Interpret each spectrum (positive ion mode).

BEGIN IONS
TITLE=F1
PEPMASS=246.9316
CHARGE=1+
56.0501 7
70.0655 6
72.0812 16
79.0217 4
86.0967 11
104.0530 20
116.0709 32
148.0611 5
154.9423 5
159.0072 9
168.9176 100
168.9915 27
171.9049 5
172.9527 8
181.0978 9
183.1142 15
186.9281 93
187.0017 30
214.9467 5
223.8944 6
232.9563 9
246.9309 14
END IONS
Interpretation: Likely inorganic or metal-containing ion. This scan alone may not settle the call. tR 0.8 min.

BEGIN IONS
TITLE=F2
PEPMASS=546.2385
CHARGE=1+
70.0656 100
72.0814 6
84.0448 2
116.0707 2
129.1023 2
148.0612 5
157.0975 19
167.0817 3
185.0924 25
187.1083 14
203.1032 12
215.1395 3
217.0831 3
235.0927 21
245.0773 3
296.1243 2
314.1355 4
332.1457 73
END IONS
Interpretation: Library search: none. No confident formula. Fragments with one fitting formula: 157.0975 C7H13N2O2+, 72.0814 C4H10N+, 70.0656 C4H8N+. tR 1.2 min.

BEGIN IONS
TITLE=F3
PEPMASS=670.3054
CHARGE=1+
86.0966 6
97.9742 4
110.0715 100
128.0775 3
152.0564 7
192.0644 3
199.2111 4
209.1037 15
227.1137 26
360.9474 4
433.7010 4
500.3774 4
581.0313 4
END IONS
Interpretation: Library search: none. No confident formula. Fragments with one fitting formula: 110.0715 C5H8N3+, 86.0966 C5H12N+. tR 1.8 min.

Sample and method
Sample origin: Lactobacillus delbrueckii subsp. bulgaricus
Acquired on: Q Exactive
Study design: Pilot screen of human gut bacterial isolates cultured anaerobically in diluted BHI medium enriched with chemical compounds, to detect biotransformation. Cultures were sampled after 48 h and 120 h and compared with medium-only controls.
Time: 120 h
Setting: anaerobic culture
Method: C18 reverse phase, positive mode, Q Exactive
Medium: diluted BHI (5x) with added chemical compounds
Extract: methanol-water (1:1)
Project: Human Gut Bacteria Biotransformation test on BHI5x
